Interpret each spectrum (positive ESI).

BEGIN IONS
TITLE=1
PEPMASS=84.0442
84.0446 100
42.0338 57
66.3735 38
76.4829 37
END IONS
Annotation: Composition C4H6NO+; not identified further. Possibly formed in the source. Elutes at 15.5 min. CE 50.

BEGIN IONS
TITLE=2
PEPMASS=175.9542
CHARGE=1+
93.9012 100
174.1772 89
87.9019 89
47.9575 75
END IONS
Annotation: Likely inorganic or metal-containing ion. Elutes at 15.6 min. CE 50.

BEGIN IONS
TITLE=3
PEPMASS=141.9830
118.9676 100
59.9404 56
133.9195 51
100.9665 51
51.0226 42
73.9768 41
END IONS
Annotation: Likely inorganic or metal-containing ion. The spectrum may be mixed. Elutes at 15.7 min. CE 50.

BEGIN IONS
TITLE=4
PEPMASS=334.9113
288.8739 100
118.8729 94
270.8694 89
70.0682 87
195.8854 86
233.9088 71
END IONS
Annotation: Likely inorganic or metal-containing ion. Elutes at 15.8 min. CE 50.

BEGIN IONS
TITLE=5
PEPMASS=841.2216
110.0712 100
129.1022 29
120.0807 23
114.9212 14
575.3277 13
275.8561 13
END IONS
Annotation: Unknown. The spectrum may be mixed. Elutes at 16.0 min. CE 50.

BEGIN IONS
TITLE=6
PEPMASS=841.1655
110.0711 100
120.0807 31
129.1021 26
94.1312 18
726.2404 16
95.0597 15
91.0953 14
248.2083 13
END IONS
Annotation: No confident match or formula. The spectrum may be mixed. Elutes at 16.4 min. CE 50.

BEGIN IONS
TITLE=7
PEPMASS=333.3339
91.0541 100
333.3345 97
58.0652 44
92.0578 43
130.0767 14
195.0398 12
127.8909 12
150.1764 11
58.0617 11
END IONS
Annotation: [M]+ of C23H42N; probably Benzyl-dimethyl-tetradecylammonium, CCCCCCCCCCCCCC[N+](C)(C)Cc1ccccc1 or a near isomer. Likely class: Benzene and substituted derivatives. What was isolated is the M+1 isotope of that ion. Elutes at 16.5 min. CE 50.

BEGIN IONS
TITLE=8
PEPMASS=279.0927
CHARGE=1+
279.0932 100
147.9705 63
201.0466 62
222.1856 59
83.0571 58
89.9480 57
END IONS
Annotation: Tentative composition C18H16OP+. Some main peaks are unassigned, so the spectrum may be mixed. Elutes at 16.5 min. CE 50.

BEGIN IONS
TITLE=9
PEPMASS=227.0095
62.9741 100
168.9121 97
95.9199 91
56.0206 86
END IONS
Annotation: Likely inorganic or metal-containing ion. Elutes at 16.7 min. CE 50.

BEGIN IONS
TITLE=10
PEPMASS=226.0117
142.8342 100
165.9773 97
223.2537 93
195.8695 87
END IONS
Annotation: Likely inorganic or metal-containing ion. Elutes at 16.8 min. CE 50.

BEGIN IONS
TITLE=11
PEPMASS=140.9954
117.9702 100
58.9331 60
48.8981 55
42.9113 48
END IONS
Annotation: Likely inorganic or metal-containing ion. Elutes at 18.0 min. CE 50.

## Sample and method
Mass spectrometer: Thermo Orbitrap Exploris 240
Run type: blank
Study: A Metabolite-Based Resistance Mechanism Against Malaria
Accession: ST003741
